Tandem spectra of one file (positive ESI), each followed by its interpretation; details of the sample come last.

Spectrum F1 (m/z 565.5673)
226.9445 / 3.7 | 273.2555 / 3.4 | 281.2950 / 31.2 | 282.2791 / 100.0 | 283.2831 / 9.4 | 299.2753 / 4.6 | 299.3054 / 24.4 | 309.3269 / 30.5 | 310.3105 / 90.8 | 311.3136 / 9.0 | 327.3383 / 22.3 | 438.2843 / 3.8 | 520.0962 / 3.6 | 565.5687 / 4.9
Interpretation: [M+H]+ of C36H72N2O2; probably N-[2-(hexadecanoylamino)ethyl]octadecanamide, CCCCCCCCCCCCCCCCCC(=O)NCCNC(=O)CCCCCCCCCCCCCCC or a near isomer. Likely class: Fatty Acyls. Observed at 576 s.
Chance of each structure for C36H72N2O2 [M+H]+: 0.73 N-[2-(hexadecanoylamino)ethyl]octadecanamide, CCCCCCCCCCCCCCCCCC(=O)NCCNC(=O)CCCCCCCCCCCCCCC; 0.27 other
Assigned peaks: 281.2950 = C18H37N2+; 282.2791 = C18H36NO+; 299.3054 = C18H39N2O+; 309.3269 = C20H41N2+; 310.3105 = C20H40NO+; 327.3383 = C20H43N2O+; 565.5687 = C36H73N2O2+ (precursor)

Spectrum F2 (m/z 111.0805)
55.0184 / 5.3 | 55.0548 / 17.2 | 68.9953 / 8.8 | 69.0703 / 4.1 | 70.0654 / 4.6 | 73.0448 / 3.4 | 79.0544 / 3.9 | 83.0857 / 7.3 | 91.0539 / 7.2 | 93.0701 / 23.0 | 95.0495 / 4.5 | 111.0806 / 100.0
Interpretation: Neutral losses: H2O to 93.0701, CO to 83.0857, C2H2O to 69.0703, C4H8 to 55.0184. Fragments with one fitting formula: 95.0495 C6H7O+, 93.0701 C7H9+, 83.0857 C6H11+, 79.0544 C6H7+, 70.0654 C4H8N+, 69.0703 C5H9+, 55.0548 C4H7+, 55.0184 C3H3O+. Commonly read as 70.0654 (proline immonium), though other structures fit. Observed at 581 s.

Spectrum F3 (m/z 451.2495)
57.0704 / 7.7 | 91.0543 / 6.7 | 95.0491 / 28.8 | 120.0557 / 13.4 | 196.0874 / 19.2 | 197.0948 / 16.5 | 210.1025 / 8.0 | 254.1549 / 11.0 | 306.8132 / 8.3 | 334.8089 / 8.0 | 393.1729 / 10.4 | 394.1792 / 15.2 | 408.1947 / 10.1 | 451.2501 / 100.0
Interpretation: Formula candidates: C29H31N4O+ (score 0.39, explains 73%). Fragments with one fitting formula: 120.0557 C6H6N3+, 95.0491 C6H7O+, 91.0543 C7H7+, 57.0704 C4H9+. Commonly read as 91.0543 (benzyl or tropylium), though other structures fit. Observed at 576 s.

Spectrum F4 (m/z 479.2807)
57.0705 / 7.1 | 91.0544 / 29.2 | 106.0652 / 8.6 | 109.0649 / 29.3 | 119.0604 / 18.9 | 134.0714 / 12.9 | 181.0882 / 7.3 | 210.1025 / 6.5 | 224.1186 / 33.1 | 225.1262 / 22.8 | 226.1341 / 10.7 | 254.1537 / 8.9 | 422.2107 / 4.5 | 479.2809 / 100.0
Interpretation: C31H35N4O+; most likely C31H34N4O as [M+H]+. No structure assigned. Observed at 592 s.
Assigned peaks: 57.0705 = C4H9+; 91.0544 = C7H7+; 106.0652 = C7H8N+; 109.0649 = C7H9O+; 119.0604 = C7H7N2+; 134.0714 = C7H8N3+; 181.0882 = C13H11N+•; 210.1025 = C13H12N3+; 224.1186 = C14H14N3+; 225.1262 = C14H15N3+•; 226.1341 = C14H16N3+; 254.1537 = C17H20NO+; 422.2107 = C27H26N4O+•; 479.2809 = C31H35N4O+ (precursor)

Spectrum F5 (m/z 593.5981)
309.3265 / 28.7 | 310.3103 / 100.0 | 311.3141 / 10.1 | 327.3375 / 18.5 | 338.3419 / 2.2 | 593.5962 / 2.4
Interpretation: [M+H]+ of C38H76N2O2; probably CCCCCCCCCCCCCCCCCC(=O)NCCNC(=O)CCCCCCCCCCCCCCCCC or a near isomer. Likely class: Fatty Acyls. Observed at 593 s.
Chance of each structure for C38H76N2O2 [M+H]+: 0.75 CCCCCCCCCCCCCCCCCC(=O)NCCNC(=O)CCCCCCCCCCCCCCCCC; 0.25 other
Assigned peaks: 309.3265 = C20H41N2+; 310.3103 = C20H40NO+; 327.3375 = C20H43N2O+; 593.5962 = C38H77N2O2+ (precursor)

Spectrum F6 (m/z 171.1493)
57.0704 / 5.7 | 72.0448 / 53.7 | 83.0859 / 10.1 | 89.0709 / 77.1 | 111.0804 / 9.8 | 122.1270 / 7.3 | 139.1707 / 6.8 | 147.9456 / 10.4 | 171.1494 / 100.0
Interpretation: C9H19N2O+; most likely C9H18N2O as [M+H]+. No structure assigned. Observed at 575 s.
Chance of each structure for C9H18N2O [M+H]+: 0.14 3-Cyclohexyl-1,1-dimethylurea, CN(C)C(=O)NC1CCCCC1; 0.86 other
Assigned peaks: 57.0704 = C4H9+; 72.0448 = C3H6NO+ loss of C6H13N; 83.0859 = C6H11+ loss of C3H8N2O; 89.0709 = C3H9N2O+ loss of C6H10; 111.0804 = C7H11O+ loss of C2H8N2; 171.1494 = C9H19N2O+ (precursor)

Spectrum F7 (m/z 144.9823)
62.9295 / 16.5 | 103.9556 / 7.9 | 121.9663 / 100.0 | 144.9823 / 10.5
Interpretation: Likely inorganic or metal-containing ion. Observed at 586 s.

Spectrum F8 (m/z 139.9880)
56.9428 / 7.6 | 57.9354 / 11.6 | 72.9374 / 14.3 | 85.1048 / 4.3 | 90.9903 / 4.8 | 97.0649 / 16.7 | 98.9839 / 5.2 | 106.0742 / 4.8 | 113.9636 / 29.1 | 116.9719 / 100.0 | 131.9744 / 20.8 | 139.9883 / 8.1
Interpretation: Likely inorganic or metal-containing ion. Observed at 580 s.

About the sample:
Acquired on: Q Exactive
Run type: medium control
Data set: Cheese culture extracts 20190516
